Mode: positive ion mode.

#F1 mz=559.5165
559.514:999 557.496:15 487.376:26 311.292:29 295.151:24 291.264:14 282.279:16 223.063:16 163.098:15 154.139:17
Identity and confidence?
The ion is C34H68N2NaO2+. Another ion of the same compound would help confirm this. RT = 632 s

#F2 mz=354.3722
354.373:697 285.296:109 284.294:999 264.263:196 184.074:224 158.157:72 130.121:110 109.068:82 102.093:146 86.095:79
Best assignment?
[M+H]+ of C23H47NO; a weak lead is N-undecyldodecanamide, CCCCCCCCCCCNC(=O)CCCCCCCCCCC or something close to it. Estimated probability 0.52. RT = 616 s.
Fragment ions: m/z 284.294 C18H38NO+ loss of C5H10; m/z 354.373 precursor

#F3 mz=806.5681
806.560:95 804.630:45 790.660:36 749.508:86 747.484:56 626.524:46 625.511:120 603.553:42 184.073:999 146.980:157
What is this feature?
Likely formula C46H80NO8P ([M+H]+, ion C46H81NO8P+). Estimated probability 0.90. RT = 637 s.
Fragment ions: m/z 184.073 C5H15NO4P+; m/z 626.524 C37H73NO4P+; m/z 749.508 C43H74O8P+ loss of C3H7N

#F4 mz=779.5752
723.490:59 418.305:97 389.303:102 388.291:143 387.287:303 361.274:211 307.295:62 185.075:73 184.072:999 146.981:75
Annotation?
Best ion formula, uncertain: C45H81NO7P+. RT = 616 s

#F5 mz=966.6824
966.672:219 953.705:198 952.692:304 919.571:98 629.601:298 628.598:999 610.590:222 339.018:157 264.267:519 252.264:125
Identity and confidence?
Likely the lipid Hex2Cer 42:5;O2 (C54H95NO13, [M+H]+). This scan alone may not settle the call. Estimated probability 0.72. RT = 648 s.
Fragment ions: m/z 264.267 C18H34N+; m/z 339.018 C10H11O13+; m/z 610.590 C42H76NO+

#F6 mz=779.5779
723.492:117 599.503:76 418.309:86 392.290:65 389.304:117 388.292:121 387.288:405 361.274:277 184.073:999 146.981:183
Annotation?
Best ion formula, uncertain: C45H81NO7P+. RT = 628 s

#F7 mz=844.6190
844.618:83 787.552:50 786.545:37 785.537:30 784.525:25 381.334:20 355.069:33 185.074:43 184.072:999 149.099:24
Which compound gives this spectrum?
Best ion formula, uncertain: C48H88NNaO7P+. Estimated probability 0.52. RT = 642 s

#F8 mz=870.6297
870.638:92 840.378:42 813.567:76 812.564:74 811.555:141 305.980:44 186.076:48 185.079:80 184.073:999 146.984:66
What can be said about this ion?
Best ion formula, uncertain: C50H90NNaO7P+. Another ion of the same compound would help confirm this. Estimated probability 0.67. RT = 596 s.
Fragment ions: m/z 146.984 C4H4O4P+; m/z 870.638 precursor

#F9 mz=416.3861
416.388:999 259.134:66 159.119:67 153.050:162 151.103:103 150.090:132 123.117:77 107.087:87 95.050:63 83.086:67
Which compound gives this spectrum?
Best ion formula, uncertain: C28H50NO+. This scan alone may not settle the call. RT = 644 s

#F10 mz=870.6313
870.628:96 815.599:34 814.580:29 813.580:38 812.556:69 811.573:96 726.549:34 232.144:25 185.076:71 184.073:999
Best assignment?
Best ion formula, uncertain: C52H89NO7P+. This scan alone may not settle the call. Estimated probability 0.72. RT = 599 s.
Fragment ions: m/z 184.073 C5H15NO4P+; m/z 812.556 C48H79NO7P+ loss of C4H10; m/z 870.628 precursor

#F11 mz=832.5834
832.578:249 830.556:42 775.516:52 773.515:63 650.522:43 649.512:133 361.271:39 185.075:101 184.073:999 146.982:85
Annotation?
Likely formula C48H82NO8P ([M+H]+, ion C48H83NO8P+). This scan alone may not settle the call. Estimated probability 0.91. RT = 606 s.
Fragment ions: m/z 184.073 C5H15NO4P+; m/z 649.512 C36H74O7P+; m/z 832.578 precursor

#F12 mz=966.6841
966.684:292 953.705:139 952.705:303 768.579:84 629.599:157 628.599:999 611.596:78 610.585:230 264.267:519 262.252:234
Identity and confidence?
Likely the lipid Hex2Cer 40:2;O2 (C52H97NO13, [M+Na]+). Another ion of the same compound would help confirm this. Estimated probability 0.77. RT = 641 s.
Fragment ions: m/z 262.252 C18H32N+; m/z 264.267 C18H34N+; m/z 611.596 C39H79O4+; m/z 768.579 C40H82NO12+; m/z 966.684 precursor

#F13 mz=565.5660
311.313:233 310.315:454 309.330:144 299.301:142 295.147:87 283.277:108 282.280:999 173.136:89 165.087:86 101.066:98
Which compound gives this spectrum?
The ion is C36H73N2O2+. This scan alone may not settle the call. RT = 620 s

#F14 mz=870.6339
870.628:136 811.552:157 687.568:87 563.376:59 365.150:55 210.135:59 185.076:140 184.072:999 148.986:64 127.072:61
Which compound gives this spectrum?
Best ion formula, uncertain: C52H89NO7P+. Estimated probability 0.64. RT = 645 s.
Fragment ions: m/z 184.072 C5H15NO4P+; m/z 365.150 C19H26O5P+; m/z 870.628 precursor

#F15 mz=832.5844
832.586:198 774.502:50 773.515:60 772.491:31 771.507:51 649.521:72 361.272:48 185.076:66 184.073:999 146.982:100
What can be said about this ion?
Likely formula C48H82NO8P ([M+H]+, ion C48H83NO8P+). This scan alone may not settle the call. Estimated probability 0.91. RT = 610 s.
Fragment ions: m/z 184.073 C5H15NO4P+; m/z 361.272 C23H37O3+; m/z 774.502 C44H73NO8P+ loss of C4H10; m/z 832.586 precursor

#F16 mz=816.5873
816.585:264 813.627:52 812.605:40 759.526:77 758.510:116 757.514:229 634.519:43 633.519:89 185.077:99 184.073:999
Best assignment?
Best ion formula, uncertain: C46H84NNaO7P+. Likely class: Glycerophospholipids. Estimated probability 0.66. RT = 651 s.
Fragment ions: m/z 757.514 C43H75NaO7P+ loss of C3H9N; m/z 759.526 C43H77NaO7P+ loss of C3H7N; m/z 816.585 precursor

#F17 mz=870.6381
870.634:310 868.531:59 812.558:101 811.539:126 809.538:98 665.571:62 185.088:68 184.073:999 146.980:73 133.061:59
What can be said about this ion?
Best ion formula, uncertain: C52H89NO7P+. This scan alone may not settle the call. Estimated probability 0.59. RT = 643 s.
Fragment ions: m/z 184.073 C5H15NO4P+; m/z 812.558 C48H79NO7P+ loss of C4H10; m/z 870.634 precursor

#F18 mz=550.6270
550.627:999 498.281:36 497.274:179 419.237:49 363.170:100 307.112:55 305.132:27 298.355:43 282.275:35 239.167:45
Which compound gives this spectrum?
Best ion formula, uncertain: C38H80N+. RT = 638 s

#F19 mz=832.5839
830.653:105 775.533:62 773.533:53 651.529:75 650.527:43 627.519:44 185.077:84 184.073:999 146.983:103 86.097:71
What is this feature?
Best ion formula, uncertain: C48H83NO8P+. Estimated probability 0.58. RT = 653 s.
Fragment ions: m/z 184.073 C5H15NO4P+; m/z 650.527 C46H68NO+; m/z 651.529 C36H76O7P+

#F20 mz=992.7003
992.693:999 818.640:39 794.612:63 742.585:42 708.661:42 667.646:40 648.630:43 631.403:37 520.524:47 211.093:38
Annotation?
Best ion formula, uncertain: C54H99NNaO13+. Another ion of the same compound would help confirm this. RT = 657 s

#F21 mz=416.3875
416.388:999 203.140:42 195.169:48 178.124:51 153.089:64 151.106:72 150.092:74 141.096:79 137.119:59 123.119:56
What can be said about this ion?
Best ion formula, uncertain: C28H50NO+. This scan alone may not settle the call. RT = 651 s

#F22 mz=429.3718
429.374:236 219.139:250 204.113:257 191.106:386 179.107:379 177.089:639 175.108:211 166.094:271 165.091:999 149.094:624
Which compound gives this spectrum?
The ion is C29H49O2+. RT = 650 s

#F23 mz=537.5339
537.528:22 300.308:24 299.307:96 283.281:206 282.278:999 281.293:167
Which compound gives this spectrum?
Likely formula C34H68N2O2 ([M+H]+, ion C34H69N2O2+). This scan alone may not settle the call. Estimated probability 0.93. RT = 634 s.
Candidates for C34H68N2O2 [M+H]+, with the chance of each: N-[2-(hexadecanoylamino)ethyl]hexadecanamide, CCCCCCCCCCCCCCCC(=O)NCCNC(=O)CCCCCCCCCCCCCCC: 0.45; something else: 0.55
Fragment ions: m/z 281.293 C18H37N2+; m/z 282.278 C18H36NO+; m/z 537.528 precursor

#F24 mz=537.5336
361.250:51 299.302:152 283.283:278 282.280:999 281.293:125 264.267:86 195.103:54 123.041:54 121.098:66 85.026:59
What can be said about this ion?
Best ion formula, uncertain: C34H69N2O2+. RT = 629 s

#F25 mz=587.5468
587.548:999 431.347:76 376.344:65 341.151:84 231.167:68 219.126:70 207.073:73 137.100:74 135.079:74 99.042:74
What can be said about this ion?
Best ion formula, uncertain: C36H72N2NaO2+. Another ion of the same compound would help confirm this. RT = 620 s

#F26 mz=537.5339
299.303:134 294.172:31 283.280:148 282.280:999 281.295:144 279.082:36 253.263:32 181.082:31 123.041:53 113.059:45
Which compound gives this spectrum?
Best ion formula, uncertain: C34H69N2O2+. RT = 630 s

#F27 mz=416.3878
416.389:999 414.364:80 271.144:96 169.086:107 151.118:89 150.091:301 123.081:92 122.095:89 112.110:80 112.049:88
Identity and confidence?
Best ion formula, uncertain: C28H50NO+. This scan alone may not settle the call. RT = 646 s

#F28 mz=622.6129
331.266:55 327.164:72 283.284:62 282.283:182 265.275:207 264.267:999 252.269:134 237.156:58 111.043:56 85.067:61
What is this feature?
A weak lead: Cer 40:1;O2, C40H79NO3, [M+H]+. Estimated probability 0.70. RT = 613 s.
Fragment ions: m/z 111.043 C6H7O2+; m/z 252.269 C17H34N+; m/z 264.267 C18H34N+

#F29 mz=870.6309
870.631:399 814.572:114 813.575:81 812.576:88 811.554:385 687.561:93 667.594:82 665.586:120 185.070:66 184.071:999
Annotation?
Best ion formula, uncertain: C50H90NNaO7P+. Another ion of the same compound would help confirm this. Estimated probability 0.73. RT = 631 s.
Fragment ions: m/z 184.071 C9H12O4+•; m/z 665.586 C45H77O3+; m/z 813.575 C47H83NaO7P+ loss of C3H7N; m/z 870.631 precursor

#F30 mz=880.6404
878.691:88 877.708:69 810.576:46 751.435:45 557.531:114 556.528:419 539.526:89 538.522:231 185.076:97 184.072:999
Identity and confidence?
A weak lead: PC 42:5;O, C50H90NO9P, [M+H]+. This scan alone may not settle the call. Estimated probability 0.69. RT = 618 s.
Fragment ions: m/z 184.072 C5H15NO4P+; m/z 556.528 C34H70NO4+; m/z 810.576 C49H81NO6P+ loss of CH10O3

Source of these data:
Organism or sample type: Homo sapiens
Acquired on: maXis
Material: sputum
Clinical group: cystic fibrosis
Method: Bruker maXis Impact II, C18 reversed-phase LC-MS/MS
Extract: ethyl acetate and methanol
Dataset: Longitudinal CF Sputum Samples
